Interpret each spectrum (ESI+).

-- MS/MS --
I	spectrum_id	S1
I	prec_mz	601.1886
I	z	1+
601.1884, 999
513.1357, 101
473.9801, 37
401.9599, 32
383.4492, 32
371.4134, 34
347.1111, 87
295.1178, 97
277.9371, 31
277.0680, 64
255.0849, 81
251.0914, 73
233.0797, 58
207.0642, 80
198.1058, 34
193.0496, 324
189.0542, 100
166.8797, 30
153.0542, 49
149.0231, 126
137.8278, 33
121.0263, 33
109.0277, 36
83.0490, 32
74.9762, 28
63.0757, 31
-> Tentative composition C28H34NaO13+. RT = 12.2 min.
Possible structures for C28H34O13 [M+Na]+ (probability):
- 0.09 O=C(OCCOCCO)c1ccc(C(=O)OCCOCCOC(=O)c2ccc(C(=O)OCCOCCO)cc2)cc1 (in silico)
- 0.05 O=C(OCCOCCO)c1ccccc1C(=O)OCCOCCOC(=O)c1ccccc1C(=O)OCCOCCO
- 0.86 not listed
Fragment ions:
- 83.0490 C5H7O+
- 109.0277 C6H5O2+
- 121.0263 C5H6NaO2+
- 149.0231 C8H5O3+
- 153.0542 C8H9O3+
- 189.0542 C11H9O3+
- 193.0496 C10H9O4+
- 207.0642 C11H11O4+
- 233.0797 C13H13O4+
- 251.0914 C13H15O5+
- 255.0849 C12H15O6+
- 277.0680 C12H14NaO6+
- 295.1178 C15H19O6+
- 347.1111 C18H19O7+
- 513.1357 C24H26NaO11+ (loss of C4H8O2)
- 601.1884 C28H34NaO13+ precursor

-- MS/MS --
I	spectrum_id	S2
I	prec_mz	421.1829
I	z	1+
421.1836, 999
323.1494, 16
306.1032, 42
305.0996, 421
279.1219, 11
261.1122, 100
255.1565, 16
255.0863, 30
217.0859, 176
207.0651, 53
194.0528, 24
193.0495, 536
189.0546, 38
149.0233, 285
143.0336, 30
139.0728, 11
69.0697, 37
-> Ion C20H30NaO8+, likely [M+Na]+ of C20H30O8; structure open. RT = 12.4 min.
Possible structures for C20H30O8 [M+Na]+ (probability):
- 0.17 bis[2-(2-ethoxyethoxy)ethyl] benzene-1,2-dicarboxylate, CCOCCOCCOC(=O)c1ccccc1C(=O)OCCOCCOCC
- 0.09 bis[2-(2-ethoxyethoxy)ethyl] benzene-1,3-dicarboxylate, CCOCCOCCOC(=O)c1cccc(C(=O)OCCOCCOCC)c1
- 0.08 bis[2-(2-ethoxyethoxy)ethyl] benzene-1,4-dicarboxylate, CCOCCOCCOC(=O)c1ccc(C(=O)OCCOCCOCC)cc1
- 0.05 bis[1-(1-ethoxyethoxy)ethyl] benzene-1,4-dicarboxylate, CCOC(C)OC(C)OC(=O)c1ccc(C(=O)OC(C)OC(C)OCC)cc1
- 0.04 bis[2,2-bis(hydroxymethyl)butyl] benzene-1,4-dicarboxylate, CCC(CO)(CO)COC(=O)c1ccc(C(=O)OCC(CC)(CO)CO)cc1
- 0.57 not listed
Fragment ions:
- 69.0697 C5H9+
- 143.0336 C6H7O4+
- 149.0233 C8H5O3+
- 189.0546 C11H9O3+
- 193.0495 C10H9O4+
- 207.0651 C11H11O4+
- 217.0859 C13H13O3+
- 255.0863 C12H15O6+
- 261.1122 C15H17O4+
- 305.0996 C14H18NaO6+
- 421.1836 C20H30NaO8+ precursor

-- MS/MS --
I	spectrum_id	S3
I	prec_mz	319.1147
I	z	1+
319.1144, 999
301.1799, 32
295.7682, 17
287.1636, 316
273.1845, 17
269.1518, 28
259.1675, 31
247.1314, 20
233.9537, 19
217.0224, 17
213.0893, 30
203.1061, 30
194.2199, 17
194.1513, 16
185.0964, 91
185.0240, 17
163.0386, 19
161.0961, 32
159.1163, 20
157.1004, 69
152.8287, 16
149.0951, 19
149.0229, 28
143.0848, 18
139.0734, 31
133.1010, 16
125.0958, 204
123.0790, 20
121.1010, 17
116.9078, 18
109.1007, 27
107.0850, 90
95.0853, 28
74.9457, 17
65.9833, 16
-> Tentative composition C15H20NaO6+. RT = 12.4 min.
Possible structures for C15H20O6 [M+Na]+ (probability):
- 0.31 Deoxynivalenol, CC1=CC2OC3C(O)CC(C)(C34CO4)C2(CO)C(O)C1=O
- 0.05 CC1=CC2OC3(O)C(O)(O)CC(C)(C2(C)CC1=O)C31CO1
- 0.64 not listed
Fragment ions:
- 95.0853 C7H11+
- 107.0850 C8H11+
- 109.1007 C8H13+
- 121.1010 C9H13+
- 125.0958 C8H13O+
- 133.1010 C10H13+
- 139.0734 C6H12NaO2+
- 143.0848 C11H11+
- 149.0229 C8H5O3+
- 149.0951 C10H13O+
- 157.1004 C12H13+
- 159.1163 C12H15+
- 161.0961 C11H13O+
- 163.0386 C9H7O3+
- 185.0964 C13H13O+
- 203.1061 C13H15O2+
- 319.1144 C15H20NaO6+ precursor

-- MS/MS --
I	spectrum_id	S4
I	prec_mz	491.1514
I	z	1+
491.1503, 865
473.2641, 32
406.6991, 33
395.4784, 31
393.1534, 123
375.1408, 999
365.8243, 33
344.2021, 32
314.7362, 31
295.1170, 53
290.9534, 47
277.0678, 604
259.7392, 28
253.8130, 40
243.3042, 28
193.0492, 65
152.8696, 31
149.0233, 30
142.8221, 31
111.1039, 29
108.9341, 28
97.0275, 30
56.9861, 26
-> Ion C22H28NaO11+, likely [M+Na]+ of C22H28O11; structure open. RT = 12.4 min.
Fragment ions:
- 193.0492 C10H9O4+
- 277.0678 C12H14NaO6+
- 295.1170 C15H19O6+
- 375.1408 C18H24NaO7+
- 393.1534 C20H25O8+ (loss of C2H3NaO3)
- 491.1503 C22H28NaO11+ precursor

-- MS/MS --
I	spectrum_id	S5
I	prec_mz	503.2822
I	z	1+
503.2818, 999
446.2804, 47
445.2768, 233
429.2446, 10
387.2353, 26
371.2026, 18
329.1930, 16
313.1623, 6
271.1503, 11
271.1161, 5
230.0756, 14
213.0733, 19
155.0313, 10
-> Tentative composition C23H44NaO10+. RT = 12.5 min.
Fragment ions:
- 155.0313 C5H8NaO4+
- 213.0733 C8H14NaO5+
- 271.1503 C12H24NaO5+
- 329.1930 C15H30NaO6+
- 371.2026 C17H32NaO7+
- 387.2353 C18H36NaO7+
- 429.2446 C20H38NaO8+ (loss of C3H6O2)
- 445.2768 C21H42NaO8+ (loss of C2H2O2)
- 503.2818 C23H44NaO10+ precursor

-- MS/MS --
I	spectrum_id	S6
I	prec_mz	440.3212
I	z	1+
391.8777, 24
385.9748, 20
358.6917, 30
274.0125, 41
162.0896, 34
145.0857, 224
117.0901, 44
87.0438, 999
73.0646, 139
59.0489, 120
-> Ion C21H46NO8+, likely [M+NH4]+ of C21H42O8; structure open. This scan alone may not settle the call. RT = 12.6 min.
Fragment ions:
- 59.0489 C3H7O+
- 73.0646 C4H9O+
- 87.0438 C4H7O2+
- 117.0901 C6H13O2+
- 145.0857 C7H13O3+

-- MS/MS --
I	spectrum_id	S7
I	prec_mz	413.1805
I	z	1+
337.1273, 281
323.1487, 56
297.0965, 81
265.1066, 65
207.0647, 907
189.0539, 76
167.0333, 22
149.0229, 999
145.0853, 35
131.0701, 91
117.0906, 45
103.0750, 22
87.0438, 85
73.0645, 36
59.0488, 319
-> Ion C20H29O9+, likely [M+H]+ of C20H28O9; structure open. RT = 12.6 min.
Fragment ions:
- 59.0488 C3H7O+
- 87.0438 C4H7O2+
- 117.0906 C6H13O2+
- 131.0701 C6H11O3+
- 149.0229 C8H5O3+
- 189.0539 C11H9O3+
- 207.0647 C11H11O4+
- 265.1066 C14H17O5+
- 297.0965 C14H17O7+
- 323.1487 C17H23O6+ (loss of C3H6O3)
- 337.1273 C17H21O7+ (loss of C3H8O2)

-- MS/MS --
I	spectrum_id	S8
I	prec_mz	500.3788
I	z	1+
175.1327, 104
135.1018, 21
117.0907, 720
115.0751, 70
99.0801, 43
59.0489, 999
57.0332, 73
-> [M+NH4]+ of C24H50O9, probably PPG (8), CC(O)COC(C)COC(C)COC(C)COC(C)COC(C)COC(C)COC(C)CO. RT = 12.7 min.
Possible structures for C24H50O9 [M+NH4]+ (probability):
- 0.72 PPG (8), CC(O)COC(C)COC(C)COC(C)COC(C)COC(C)COC(C)COC(C)CO
- 0.06 CC(O)COC(C)COC(C)COC(C)COCC(C)OCC(C)OCC(C)OCC(C)O
- 0.22 not listed
Fragment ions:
- 57.0332 C3H5O+
- 59.0489 C3H7O+
- 99.0801 C6H11O+
- 115.0751 C6H11O2+
- 117.0907 C6H13O2+
- 175.1327 C9H19O3+

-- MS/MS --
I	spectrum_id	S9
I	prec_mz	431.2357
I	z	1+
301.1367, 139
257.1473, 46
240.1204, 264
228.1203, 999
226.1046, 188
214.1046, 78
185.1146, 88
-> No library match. Candidate ion formulas, none certain: C18H36N2NaO8+ (score 0.11, explains 90%). RT = 12.9 min

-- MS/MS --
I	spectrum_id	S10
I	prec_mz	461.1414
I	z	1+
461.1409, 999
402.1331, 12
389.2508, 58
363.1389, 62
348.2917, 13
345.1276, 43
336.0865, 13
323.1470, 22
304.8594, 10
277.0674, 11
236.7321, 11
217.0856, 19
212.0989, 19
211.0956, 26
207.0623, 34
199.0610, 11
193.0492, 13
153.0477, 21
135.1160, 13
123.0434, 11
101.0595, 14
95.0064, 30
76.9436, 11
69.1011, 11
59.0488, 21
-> Tentative composition C21H26NaO10+. RT = 13.1 min

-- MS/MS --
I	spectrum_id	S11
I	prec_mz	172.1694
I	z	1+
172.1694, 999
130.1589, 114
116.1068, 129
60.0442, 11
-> [M+H]+ of C10H21NO, probably N,N-Dibutylacetamide, CCCCN(CCCC)C(C)=O. RT = 13.1 min.
Possible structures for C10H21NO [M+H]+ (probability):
- 0.71 N,N-Dibutylacetamide, CCCCN(CCCC)C(C)=O
- 0.29 not listed
Fragment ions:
- 60.0442 C2H6NO+
- 116.1068 C6H14NO+ (*N(CCCC)C(C)=O)
- 130.1589 C8H20N+ (loss of C2H2O)
- 172.1694 C10H22NO+ precursor

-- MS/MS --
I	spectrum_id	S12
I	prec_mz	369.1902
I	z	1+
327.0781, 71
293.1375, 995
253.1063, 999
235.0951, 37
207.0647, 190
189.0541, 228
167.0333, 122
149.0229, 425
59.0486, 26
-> Ion C19H29O7+, likely [M+H]+ of C19H28O7; structure open. RT = 13.1 min.
Fragment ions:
- 149.0229 C8H5O3+
- 167.0333 C8H7O4+
- 189.0541 C11H9O3+
- 207.0647 C11H11O4+
- 253.1063 C13H17O5+
- 293.1375 C16H21O5+ (loss of C3H8O2)

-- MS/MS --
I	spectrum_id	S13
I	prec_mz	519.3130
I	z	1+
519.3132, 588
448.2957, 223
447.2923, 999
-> Ion C24H48NaO10+, likely [M+Na]+ of C24H48O10; structure open. RT = 13.1 min.
Possible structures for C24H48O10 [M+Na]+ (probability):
- 0.22 CC(O)COC(C)COC(C)COC(C)COC(C)COC(C)COC(C)COCCC(=O)O
- 0.04 CC(O)COC(C)COC(C)COC(C)COC(C)COC(C)COC(C)COC(C)C(=O)O (in silico)
- 0.03 CCCCCCCOCCOCCOCCOCCOCCOCCOCCOCCC(=O)O
- 0.03 CC(CO)OCC(C)OCC(C)OCC(C)OCC(C)OCC(C)OCC(C)OCCC(=O)O (in silico)
- 0.68 not listed
Fragment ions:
- 447.2923 C21H44NaO8+ (loss of C3H4O2)
- 519.3132 C24H48NaO10+ precursor

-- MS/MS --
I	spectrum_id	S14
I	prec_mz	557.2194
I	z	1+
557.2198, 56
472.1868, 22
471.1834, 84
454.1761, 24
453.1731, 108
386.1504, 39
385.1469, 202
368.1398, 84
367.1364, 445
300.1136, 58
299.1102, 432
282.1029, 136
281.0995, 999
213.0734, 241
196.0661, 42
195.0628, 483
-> [M+Na]+ of C24H38O13, probably CC(O)CC(=O)OC(C)CC(=O)OC(C)CC(=O)OC(C)CC(=O)OC(C)CC(=O)OC(C)CC(=O)O. RT = 13.2 min.
Possible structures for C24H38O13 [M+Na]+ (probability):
- 0.79 CC(O)CC(=O)OC(C)CC(=O)OC(C)CC(=O)OC(C)CC(=O)OC(C)CC(=O)OC(C)CC(=O)O
- 0.21 not listed
Fragment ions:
- 195.0628 C8H12NaO4+
- 213.0734 C8H14NaO5+
- 281.0995 C12H18NaO6+
- 299.1102 C12H20NaO7+
- 367.1364 C16H24NaO8+
- 385.1469 C16H26NaO9+
- 557.2198 C24H38NaO13+ precursor

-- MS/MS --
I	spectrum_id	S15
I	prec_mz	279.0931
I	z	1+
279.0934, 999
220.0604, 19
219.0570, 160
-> Tentative composition C18H16OP+. This scan alone may not settle the call. RT = 13.4 min

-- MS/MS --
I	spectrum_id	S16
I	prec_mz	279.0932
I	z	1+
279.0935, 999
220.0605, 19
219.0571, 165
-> Tentative composition C18H16OP+. This scan alone may not settle the call. RT = 13.4 min

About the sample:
Source given for the study: environmental samples
MS platform: Q Exactive
Preparation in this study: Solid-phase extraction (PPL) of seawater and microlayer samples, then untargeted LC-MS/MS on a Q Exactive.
Extract: solid-phase extraction (PPL)
Setting: seaspray mesocosm
Material: filter
Dataset: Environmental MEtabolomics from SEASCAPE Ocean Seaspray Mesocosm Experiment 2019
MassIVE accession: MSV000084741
